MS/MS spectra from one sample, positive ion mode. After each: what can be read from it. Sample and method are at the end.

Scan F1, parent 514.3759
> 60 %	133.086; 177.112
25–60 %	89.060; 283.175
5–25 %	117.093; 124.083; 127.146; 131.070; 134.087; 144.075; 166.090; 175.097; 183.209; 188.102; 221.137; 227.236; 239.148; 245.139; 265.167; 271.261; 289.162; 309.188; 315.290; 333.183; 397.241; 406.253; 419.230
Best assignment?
Fragments with one fitting formula: 133.086 C6H13O3+, 131.070 C6H11O3+, 89.060 C4H9O2+. Often a marker: 133.086 (polyethylene glycol unit), 89.060 (polyethylene glycol unit); isomers are possible. Formula: undetermined. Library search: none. Elutes at 7.4 min.

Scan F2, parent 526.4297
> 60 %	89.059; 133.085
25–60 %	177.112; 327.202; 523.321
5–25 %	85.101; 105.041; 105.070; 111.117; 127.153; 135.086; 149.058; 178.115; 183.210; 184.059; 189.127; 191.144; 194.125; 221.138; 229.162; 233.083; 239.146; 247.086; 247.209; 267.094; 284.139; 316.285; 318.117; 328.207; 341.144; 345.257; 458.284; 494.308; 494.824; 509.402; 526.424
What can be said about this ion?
Ion formula probably C27H60NO8+. Estimated probability 0.51. Elutes at 7.4 min.
Assigned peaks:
  m/z 526.424 C27H60NO8+ (precursor)
  m/z 509.402 C27H57O8+
  m/z 327.202 C14H31O8+
  m/z 189.127 C13H17O+
  m/z 183.210 C13H27+
  m/z 149.058 C9H9O2+
  m/z 111.117 C8H15+
  m/z 105.070 C8H9+
  m/z 85.101 C6H13+

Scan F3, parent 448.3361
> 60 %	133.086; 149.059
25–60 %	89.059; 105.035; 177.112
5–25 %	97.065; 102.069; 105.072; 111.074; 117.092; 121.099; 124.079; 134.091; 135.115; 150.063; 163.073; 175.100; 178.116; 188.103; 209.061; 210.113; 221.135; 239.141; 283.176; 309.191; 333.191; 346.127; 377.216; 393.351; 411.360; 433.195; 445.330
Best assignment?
Fragments with one fitting formula: 133.086 C6H13O3+, 97.065 C6H9O+, 89.059 C4H9O2+. Often a marker: 133.086 (polyethylene glycol unit), 89.059 (polyethylene glycol unit); isomers are possible. Formula: undetermined. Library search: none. Elutes at 7.4 min.

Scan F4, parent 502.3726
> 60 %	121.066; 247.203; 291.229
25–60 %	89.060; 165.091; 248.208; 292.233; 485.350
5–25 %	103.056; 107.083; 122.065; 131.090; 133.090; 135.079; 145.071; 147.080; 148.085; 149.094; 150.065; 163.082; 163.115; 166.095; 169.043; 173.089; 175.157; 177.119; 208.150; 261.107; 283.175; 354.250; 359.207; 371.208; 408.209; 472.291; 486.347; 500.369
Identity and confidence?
The ion is C27H52NO7+. This scan alone may not settle the call. Elutes at 7.4 min.

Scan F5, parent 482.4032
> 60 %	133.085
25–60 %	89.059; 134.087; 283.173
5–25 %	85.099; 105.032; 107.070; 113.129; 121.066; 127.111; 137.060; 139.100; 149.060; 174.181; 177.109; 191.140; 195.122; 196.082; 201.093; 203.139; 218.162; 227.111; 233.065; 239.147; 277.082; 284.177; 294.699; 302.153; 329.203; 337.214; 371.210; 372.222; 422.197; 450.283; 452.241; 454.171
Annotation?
Likely formula C25H52O7 ([M+NH4]+, ion C25H56NO7+). This scan alone may not settle the call. Estimated probability 0.92. Elutes at 7.4 min.
Structure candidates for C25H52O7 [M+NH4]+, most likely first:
  CCCCCCCCCCCCCOCCOCCOCCOCCOCCOCCO (16%)
  CC(C)CCCCCCCCCCOCCOCCOCCOCCOCCOCCO (12%)
  not listed (72%)
Assigned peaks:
  m/z 283.173 C12H27O7+
  m/z 239.147 C10H23O6+
  m/z 227.111 C8H19O7+
  m/z 195.122 C8H19O5+
  m/z 149.060 C9H9O2+
  m/z 137.060 C8H9O2+
  m/z 127.111 C8H15O+
  m/z 107.070 C4H11O3+

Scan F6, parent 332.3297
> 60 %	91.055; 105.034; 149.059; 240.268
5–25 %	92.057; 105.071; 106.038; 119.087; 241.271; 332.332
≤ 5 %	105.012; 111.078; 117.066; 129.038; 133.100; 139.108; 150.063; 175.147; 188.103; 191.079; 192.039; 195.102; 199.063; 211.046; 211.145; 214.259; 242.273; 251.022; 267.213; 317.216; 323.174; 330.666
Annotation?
Ion formula probably C23H42N+. This scan alone may not settle the call. Elutes at 7.4 min.

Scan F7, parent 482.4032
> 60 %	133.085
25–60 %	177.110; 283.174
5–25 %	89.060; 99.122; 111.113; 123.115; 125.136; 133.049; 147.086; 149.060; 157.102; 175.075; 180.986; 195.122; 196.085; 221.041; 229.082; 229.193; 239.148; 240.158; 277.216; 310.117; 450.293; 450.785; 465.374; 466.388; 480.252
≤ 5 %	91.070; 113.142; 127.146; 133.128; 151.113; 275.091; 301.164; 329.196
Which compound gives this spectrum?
Likely formula C25H52O7 ([M+NH4]+, ion C25H56NO7+). This scan alone may not settle the call. Estimated probability 0.92. Elutes at 7.5 min.
Structure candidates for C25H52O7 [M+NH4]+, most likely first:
  CCCCCCCCCCCCCOCCOCCOCCOCCOCCOCCO (16%)
  CC(C)CCCCCCCCCCOCCOCCOCCOCCOCCOCCO (12%)
  not listed (72%)
Assigned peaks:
  m/z 283.174 C12H27O7+
  m/z 240.158 C13H22NO3+
  m/z 239.148 C10H23O6+
  m/z 195.122 C8H19O5+
  m/z 149.060 C9H9O2+
  m/z 133.049 C5H9O4+

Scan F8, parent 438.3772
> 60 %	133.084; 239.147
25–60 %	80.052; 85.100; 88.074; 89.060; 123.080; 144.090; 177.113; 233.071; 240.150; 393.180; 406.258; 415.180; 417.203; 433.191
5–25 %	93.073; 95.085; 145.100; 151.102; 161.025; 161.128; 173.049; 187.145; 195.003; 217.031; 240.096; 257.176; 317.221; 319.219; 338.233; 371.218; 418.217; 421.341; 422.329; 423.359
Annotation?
Ion formula probably C23H52NO6+. Some main peaks are unassigned, so the spectrum may be mixed. Elutes at 7.5 min.

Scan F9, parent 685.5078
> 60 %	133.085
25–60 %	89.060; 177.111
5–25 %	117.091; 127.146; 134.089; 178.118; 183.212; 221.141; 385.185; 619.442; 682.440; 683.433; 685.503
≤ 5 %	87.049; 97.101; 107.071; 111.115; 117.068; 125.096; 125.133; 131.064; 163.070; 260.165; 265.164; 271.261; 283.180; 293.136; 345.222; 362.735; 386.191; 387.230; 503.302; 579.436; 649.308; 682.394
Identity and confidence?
Ion formula probably C35H73O12+. This scan alone may not settle the call. Estimated probability 0.80. Elutes at 7.5 min.
Structure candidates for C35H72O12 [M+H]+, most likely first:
  CCCCCCCCCCCCCOCCOCCOCCOCCOCCOCCOCCOCCOCCOCCOCCO (9%)
  CC(C)CCCCCCCCCCOCCOCCOCCOCCOCCOCCOCCOCCOCCOCCOCCO (5%)
  not listed (86%)
Assigned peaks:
  m/z 685.503 C35H73O12+ (precursor)
  m/z 619.442 C33H63O10+
  m/z 503.302 C22H47O12+
  m/z 133.085 C6H13O3+
  m/z 117.091 C6H13O2+

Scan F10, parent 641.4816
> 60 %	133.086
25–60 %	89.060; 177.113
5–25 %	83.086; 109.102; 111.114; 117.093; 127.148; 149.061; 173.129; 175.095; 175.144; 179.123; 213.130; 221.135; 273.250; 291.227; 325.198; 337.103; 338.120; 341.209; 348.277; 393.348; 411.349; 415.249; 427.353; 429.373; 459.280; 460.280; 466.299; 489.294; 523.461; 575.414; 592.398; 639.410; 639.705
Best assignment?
Likely formula C33H68O11 ([M+H]+, ion C33H69O11+). Likely class: Organooxygen compounds. Estimated probability 0.75. Elutes at 7.6 min.
Structure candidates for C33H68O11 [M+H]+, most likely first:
  C13-Alcohol-10-ethoxylate, CCCCCCCCCCCCCOCCOCCOCCOCCOCCOCCOCCOCCOCCOCCO (29%)
  not listed (71%)
Assigned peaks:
  m/z 575.414 C31H59O9+
  m/z 459.280 C20H43O11+
  m/z 341.209 C22H29O3+
  m/z 325.198 C18H29O5+
  m/z 175.095 C8H15O4+
  m/z 133.086 C6H13O3+
  m/z 127.148 C9H19+
  m/z 109.102 C8H13+
  m/z 89.060 C4H9O2+
  m/z 83.086 C6H11+

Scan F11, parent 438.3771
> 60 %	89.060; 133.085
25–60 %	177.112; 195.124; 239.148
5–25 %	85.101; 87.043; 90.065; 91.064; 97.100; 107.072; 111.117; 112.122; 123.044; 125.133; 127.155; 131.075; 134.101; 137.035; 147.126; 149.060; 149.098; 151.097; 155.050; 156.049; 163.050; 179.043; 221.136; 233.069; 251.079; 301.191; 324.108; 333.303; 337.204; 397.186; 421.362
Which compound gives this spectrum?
Ion formula probably C23H52NO6+. Estimated probability 0.58. Elutes at 7.6 min.
Structure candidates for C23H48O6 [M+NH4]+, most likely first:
  2-[2-[2-[2-(2-tridecoxyethoxy)ethoxy]ethoxy]ethoxy]ethanol, CCCCCCCCCCCCCOCCOCCOCCOCCOCCO (37%)
  not listed (63%)
Assigned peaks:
  m/z 239.148 C10H23O6+
  m/z 156.049 C3H10NO6+
  m/z 151.097 C6H15O4+
  m/z 123.044 C7H7O2+
  m/z 111.117 C8H15+
  m/z 97.100 C7H13+
  m/z 87.043 C4H7O2+
  m/z 85.101 C6H13+

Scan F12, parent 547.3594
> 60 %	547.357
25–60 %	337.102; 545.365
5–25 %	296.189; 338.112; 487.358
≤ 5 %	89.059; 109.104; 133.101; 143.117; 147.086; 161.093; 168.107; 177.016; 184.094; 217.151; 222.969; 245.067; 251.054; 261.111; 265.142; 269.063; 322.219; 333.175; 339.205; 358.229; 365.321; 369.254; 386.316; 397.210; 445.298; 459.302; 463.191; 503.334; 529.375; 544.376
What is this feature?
Fragments with one fitting formula: 133.101 C10H13+, 89.059 C4H9O2+. Formula: undetermined. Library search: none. Elutes at 7.7 min.

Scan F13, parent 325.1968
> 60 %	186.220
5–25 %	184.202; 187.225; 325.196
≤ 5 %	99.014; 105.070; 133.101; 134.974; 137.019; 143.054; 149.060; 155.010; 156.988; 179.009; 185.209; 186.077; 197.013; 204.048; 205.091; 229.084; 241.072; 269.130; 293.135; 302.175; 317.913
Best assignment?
Ion formula probably C16H30NaO5+. Another ion of the same compound would help confirm this. Some main peaks are unassigned, so the spectrum may be mixed. Elutes at 7.7 min.

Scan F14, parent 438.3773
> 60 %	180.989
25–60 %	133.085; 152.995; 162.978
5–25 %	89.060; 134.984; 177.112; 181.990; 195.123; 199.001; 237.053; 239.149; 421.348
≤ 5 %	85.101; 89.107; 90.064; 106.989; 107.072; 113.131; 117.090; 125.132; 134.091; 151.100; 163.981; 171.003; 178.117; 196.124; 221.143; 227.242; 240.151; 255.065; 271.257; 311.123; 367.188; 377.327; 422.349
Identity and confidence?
Likely formula C23H48O6 ([M+NH4]+, ion C23H52NO6+). Some main peaks are unassigned, so the spectrum may be mixed. Elutes at 7.7 min.

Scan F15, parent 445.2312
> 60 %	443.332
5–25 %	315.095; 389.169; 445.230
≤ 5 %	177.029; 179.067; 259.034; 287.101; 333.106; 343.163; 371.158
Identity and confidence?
Ion formula probably C20H39NaO7P+. Some main peaks are unassigned, so the spectrum may be mixed. Elutes at 7.7 min.

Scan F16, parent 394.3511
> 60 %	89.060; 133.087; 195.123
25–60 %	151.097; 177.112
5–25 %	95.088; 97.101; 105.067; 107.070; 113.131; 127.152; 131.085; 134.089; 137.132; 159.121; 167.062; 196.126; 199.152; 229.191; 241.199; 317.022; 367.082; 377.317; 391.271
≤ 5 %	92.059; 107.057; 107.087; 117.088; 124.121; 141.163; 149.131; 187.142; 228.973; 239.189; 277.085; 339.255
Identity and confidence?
Likely formula C21H44O5 ([M+NH4]+, ion C21H48NO5+). This scan alone may not settle the call. Estimated probability 0.89. Elutes at 7.8 min.
Structure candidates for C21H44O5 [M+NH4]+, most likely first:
  2-[2-[2-(2-tridecoxyethoxy)ethoxy]ethoxy]ethanol, CCCCCCCCCCCCCOCCOCCOCCOCCO (14%)
  CCCCCCCCCCCC(C)OCCOCCOCCOCCO (in silico) (3%)
  not listed (83%)
Assigned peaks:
  m/z 195.123 C8H19O5+
  m/z 141.163 C10H21+
  m/z 137.132 C10H17+
  m/z 131.085 C10H11+
  m/z 113.131 C8H17+
  m/z 107.070 C4H11O3+
  m/z 97.101 C7H13+

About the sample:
Organism: Homo sapiens
MS platform: maXis
Study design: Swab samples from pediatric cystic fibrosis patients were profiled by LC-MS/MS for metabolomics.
Method: maXis LC-MS/MS
Clinical group: pediatric cystic fibrosis
Dataset: Pediatric CF samples
Tags: Cystic fibrosis, pediatric
Accession: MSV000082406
